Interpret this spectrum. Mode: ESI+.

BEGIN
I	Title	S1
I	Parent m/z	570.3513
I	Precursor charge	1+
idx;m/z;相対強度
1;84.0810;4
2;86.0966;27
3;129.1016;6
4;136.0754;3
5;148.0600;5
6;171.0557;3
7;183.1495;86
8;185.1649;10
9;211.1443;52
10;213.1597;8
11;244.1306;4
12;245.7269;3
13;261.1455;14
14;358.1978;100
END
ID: Tentative composition C27H48N5O8+. This spectrum alone may not be enough to confirm it. Estimated probability 0.58. Elutes at 2.4 min.
Fragment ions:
m/z 84.0810 C5H10N+
m/z 86.0966 C5H12N+
m/z 129.1016 C6H13N2O+
m/z 148.0600 C5H10NO4+
m/z 183.1495 C10H19N2O+
m/z 185.1649 C10H21N2O+
m/z 211.1443 C11H19N2O2+
m/z 213.1597 C11H21N2O2+
m/z 261.1455 C11H21N2O5+
m/z 358.1978 C16H28N3O6+

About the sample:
Sample origin: Bacillus subtilis
Acquired on: Q Exactive
Preparation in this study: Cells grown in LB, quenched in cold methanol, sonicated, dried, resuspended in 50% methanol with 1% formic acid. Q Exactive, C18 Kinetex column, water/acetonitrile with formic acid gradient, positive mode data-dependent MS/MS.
Study: Bacillus-Fungus interaction IV
Accession: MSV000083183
